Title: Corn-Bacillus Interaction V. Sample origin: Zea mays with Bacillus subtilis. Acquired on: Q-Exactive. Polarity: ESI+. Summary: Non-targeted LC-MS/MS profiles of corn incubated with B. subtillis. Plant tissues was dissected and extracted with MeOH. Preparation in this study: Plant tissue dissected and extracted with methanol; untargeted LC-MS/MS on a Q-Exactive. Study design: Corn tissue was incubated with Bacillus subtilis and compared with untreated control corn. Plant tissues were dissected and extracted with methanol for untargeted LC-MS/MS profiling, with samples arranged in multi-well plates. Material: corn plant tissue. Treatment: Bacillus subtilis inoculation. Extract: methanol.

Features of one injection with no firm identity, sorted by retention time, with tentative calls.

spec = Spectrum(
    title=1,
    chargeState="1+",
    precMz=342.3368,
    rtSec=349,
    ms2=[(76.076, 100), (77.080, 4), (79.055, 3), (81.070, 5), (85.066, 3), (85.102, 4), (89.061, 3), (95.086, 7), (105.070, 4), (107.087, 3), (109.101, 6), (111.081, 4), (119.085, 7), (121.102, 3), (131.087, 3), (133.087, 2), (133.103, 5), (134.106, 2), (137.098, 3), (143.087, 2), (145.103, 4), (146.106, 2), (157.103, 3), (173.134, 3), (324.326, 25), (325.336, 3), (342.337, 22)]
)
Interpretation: Losses from the precursor: H2O to 324.326. Fragment formulas: 324.326 C21H42NO+, 95.086 C7H11+, 76.076 C3H10NO+. [M+H]+ of C21H43NO2; a weak lead is N-(2-hydroxypropyl)octadecanamide, CCCCCCCCCCCCCCCCCC(=O)NCC(C)O or something close to it.
Ranked candidates for C21H43NO2 [M+H]+: N-(2-hydroxypropyl)octadecanamide, CCCCCCCCCCCCCCCCCC(=O)NCC(C)O (54%); none of these (46%)

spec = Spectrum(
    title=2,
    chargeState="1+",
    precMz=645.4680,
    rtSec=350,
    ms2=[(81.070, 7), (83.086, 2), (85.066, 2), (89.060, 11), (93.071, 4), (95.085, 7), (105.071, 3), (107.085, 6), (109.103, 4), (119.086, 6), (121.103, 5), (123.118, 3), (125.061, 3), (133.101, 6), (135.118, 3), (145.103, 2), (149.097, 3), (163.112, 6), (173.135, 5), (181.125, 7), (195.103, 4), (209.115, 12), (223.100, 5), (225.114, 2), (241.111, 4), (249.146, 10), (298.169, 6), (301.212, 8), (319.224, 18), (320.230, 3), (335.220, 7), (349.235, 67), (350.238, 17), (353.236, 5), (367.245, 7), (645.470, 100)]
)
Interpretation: Peaks explained: 349.235 C19H34NaO4+, 319.224 C18H32NaO3+, 249.146 C13H22NaO3+, 209.115 C10H18NaO3+. Likely formula C37H66O7 ([M+Na]+, ion C37H66NaO7+).

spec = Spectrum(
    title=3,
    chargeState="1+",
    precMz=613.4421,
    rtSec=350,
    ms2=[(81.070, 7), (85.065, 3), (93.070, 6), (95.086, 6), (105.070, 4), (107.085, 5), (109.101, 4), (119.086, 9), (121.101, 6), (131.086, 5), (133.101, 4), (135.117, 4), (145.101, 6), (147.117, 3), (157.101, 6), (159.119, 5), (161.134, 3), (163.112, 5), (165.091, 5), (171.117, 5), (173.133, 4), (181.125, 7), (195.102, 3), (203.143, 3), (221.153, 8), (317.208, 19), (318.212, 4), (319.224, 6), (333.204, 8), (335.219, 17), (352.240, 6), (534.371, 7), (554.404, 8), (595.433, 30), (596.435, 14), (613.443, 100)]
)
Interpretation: Losses from the precursor: H2O to 595.433. Fragments with one fitting formula: 145.101 C11H13+, 121.101 C9H13+, 119.086 C9H11+, 93.070 C7H9+, 81.070 C6H9+. No formula scored well. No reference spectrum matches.

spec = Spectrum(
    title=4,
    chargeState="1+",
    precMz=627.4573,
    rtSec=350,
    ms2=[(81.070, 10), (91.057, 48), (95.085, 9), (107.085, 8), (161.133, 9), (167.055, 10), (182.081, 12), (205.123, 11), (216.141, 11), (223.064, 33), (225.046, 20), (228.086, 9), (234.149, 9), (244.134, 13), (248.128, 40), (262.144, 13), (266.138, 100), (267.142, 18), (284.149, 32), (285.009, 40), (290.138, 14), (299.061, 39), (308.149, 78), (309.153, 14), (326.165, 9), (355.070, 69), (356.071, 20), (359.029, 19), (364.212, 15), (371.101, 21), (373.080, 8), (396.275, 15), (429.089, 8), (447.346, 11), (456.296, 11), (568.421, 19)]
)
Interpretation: Likely siloxane background ion.

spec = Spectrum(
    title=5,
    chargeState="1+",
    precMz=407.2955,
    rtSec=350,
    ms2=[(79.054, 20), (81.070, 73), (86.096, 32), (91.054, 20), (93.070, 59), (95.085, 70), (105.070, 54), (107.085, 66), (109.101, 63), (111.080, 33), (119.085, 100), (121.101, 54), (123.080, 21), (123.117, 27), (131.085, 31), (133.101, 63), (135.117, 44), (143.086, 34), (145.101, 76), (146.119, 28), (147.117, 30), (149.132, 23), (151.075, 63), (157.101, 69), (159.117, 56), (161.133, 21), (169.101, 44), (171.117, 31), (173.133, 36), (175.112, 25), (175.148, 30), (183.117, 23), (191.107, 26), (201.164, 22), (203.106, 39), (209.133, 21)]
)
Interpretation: Fragments with one fitting formula: 157.101 C12H13+, 145.101 C11H13+, 119.085 C9H11+, 95.085 C7H11+, 81.070 C6H9+. No formula scored well. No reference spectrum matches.

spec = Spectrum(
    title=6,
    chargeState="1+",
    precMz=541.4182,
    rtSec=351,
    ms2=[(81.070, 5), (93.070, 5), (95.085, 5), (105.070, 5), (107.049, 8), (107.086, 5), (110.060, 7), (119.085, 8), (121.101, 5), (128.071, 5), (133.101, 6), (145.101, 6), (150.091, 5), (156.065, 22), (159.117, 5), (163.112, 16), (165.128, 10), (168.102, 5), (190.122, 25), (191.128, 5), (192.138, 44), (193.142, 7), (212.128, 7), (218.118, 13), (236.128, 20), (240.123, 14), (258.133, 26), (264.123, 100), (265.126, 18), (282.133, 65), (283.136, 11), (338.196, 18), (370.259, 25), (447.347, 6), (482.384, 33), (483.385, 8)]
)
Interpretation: Fragments with one fitting formula: 145.101 C11H13+, 133.101 C10H13+, 119.085 C9H11+, 107.086 C8H11+. No formula scored well. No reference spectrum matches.

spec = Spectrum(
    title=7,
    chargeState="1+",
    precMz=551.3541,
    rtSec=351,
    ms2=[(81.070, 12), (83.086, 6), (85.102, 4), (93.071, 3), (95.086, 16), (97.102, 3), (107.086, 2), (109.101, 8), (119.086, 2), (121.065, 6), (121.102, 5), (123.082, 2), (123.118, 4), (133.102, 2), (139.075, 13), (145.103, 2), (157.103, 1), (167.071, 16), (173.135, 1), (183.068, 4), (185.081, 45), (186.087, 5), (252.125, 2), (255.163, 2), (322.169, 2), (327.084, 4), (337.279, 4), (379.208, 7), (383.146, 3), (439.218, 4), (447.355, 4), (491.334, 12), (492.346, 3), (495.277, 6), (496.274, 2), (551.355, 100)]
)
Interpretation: Losses from the precursor: C2H4O2 to 491.334. Likely formula C29H52O8 ([M+Na]+, ion C29H52NaO8+). A better scan would help confirm this.

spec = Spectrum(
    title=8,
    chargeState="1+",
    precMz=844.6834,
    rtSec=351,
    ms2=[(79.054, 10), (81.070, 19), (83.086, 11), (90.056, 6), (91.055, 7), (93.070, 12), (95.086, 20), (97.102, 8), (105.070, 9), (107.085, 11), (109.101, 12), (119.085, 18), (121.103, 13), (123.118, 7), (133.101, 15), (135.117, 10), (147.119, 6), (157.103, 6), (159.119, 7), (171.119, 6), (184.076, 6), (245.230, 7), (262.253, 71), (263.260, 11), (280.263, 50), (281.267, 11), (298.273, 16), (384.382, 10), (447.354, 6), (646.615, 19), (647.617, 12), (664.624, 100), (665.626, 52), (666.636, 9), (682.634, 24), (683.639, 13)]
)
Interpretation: Losses from the precursor: C6H10O5 to 682.634, C6H12O6 to 664.624. Main product ions: 665.626 C46H81O2+, 664.624 C42H82NO4+, 262.253 C18H32N+. A weak lead: HexCer 42:1;O4, C48H93NO10, [M+H]+.

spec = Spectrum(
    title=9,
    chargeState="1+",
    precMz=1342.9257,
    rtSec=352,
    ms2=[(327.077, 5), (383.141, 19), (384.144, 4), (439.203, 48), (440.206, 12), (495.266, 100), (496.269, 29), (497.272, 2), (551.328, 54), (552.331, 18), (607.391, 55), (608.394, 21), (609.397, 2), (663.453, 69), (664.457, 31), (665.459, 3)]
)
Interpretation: Tentative composition C84H130NO8P2+. This ion alone may not settle the call. Some main peaks are unassigned, so the spectrum may be mixed.

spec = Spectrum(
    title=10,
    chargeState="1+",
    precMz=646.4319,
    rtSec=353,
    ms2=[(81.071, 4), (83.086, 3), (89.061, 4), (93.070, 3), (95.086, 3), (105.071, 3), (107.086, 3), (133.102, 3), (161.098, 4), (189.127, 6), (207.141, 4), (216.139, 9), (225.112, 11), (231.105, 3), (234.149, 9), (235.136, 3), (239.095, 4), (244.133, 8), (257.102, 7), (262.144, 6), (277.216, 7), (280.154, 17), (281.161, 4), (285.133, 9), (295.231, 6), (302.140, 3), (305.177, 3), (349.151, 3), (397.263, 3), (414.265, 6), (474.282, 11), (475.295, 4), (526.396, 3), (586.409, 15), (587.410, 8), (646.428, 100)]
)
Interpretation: Losses from the precursor: C2H4O2 to 586.409. Tentative composition C35H61NNaO8+. A better scan would help confirm this.

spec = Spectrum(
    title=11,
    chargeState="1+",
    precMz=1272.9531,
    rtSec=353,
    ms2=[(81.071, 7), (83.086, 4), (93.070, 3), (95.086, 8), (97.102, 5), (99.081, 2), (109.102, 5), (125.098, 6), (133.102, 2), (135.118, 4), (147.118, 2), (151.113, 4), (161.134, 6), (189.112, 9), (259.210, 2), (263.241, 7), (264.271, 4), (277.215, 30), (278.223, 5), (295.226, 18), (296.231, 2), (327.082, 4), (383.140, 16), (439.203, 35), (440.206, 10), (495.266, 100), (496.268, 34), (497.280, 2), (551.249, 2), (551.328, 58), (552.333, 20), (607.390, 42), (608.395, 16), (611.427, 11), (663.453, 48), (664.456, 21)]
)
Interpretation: Fragments with one fitting formula: 109.102 C8H13+, 97.102 C7H13+, 95.086 C7H11+, 81.071 C6H9+. No formula scored well. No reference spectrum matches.

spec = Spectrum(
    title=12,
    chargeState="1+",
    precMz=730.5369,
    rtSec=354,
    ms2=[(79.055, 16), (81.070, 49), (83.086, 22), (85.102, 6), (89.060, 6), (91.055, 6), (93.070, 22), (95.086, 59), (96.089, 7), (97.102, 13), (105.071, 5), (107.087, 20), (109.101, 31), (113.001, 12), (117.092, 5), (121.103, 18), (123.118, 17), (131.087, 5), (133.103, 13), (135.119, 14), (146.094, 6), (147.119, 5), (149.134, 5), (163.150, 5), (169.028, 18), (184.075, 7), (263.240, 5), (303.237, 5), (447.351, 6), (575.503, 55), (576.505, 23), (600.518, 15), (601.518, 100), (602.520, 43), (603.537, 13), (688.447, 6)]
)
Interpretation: Likely formula C40H76NO8P ([M+H]+, ion C40H77NO8P+). A better scan would help confirm this.
Ranked candidates for C40H76NO8P [M+H]+: PE-NMe(18:2(9Z,12Z)/16:0), CCCCCC=CCC=CCCCCCCCC(=O)OCC(COP(=O)(O)OCCNC)OC(=O)CCCCCCCCCCCCCCC (8%); PE-NMe(16:0/18:2(9Z,12Z)), CCCCCC=CCC=CCCCCCCCC(=O)OC(COC(=O)CCCCCCCCCCCCCCC)COP(=O)(O)OCCNC (5%); none of these (87%)

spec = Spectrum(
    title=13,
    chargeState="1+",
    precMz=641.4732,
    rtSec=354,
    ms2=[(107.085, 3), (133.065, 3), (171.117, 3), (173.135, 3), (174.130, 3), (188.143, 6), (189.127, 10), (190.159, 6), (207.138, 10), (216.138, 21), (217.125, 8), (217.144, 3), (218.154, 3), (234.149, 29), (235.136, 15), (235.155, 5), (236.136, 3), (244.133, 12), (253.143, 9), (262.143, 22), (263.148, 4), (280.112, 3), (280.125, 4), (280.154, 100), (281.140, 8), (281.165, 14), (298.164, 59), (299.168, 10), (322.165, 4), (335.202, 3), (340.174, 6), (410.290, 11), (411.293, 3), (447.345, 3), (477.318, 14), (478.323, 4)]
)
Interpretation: Fragment formulas: 298.164 C15H24NO5+, 280.154 C15H22NO4+. Tentative composition C35H65N2O8+.

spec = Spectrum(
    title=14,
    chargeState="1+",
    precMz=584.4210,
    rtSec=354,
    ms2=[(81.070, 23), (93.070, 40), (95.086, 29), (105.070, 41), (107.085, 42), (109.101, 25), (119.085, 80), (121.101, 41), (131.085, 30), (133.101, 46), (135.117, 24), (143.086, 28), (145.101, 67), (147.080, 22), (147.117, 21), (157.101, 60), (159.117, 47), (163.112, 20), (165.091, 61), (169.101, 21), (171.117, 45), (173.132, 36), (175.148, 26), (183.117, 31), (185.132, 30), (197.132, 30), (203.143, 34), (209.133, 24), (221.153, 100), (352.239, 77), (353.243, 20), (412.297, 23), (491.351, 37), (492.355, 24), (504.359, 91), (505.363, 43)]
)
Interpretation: Fragments with one fitting formula: 159.117 C12H15+, 157.101 C12H13+, 145.101 C11H13+, 133.101 C10H13+, 119.085 C9H11+. No formula scored well. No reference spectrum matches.

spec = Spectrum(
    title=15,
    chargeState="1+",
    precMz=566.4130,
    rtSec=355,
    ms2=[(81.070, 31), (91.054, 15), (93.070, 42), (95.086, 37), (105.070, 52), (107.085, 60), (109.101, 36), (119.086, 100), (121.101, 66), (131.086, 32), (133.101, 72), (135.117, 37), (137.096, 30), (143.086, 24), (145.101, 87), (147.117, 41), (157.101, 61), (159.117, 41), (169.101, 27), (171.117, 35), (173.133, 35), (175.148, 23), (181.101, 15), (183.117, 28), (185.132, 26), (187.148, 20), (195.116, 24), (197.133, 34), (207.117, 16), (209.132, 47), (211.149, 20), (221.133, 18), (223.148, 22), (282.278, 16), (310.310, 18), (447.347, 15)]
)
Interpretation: Fragments with one fitting formula: 157.101 C12H13+, 145.101 C11H13+, 133.101 C10H13+, 121.101 C9H13+, 119.086 C9H11+. No formula scored well. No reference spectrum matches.
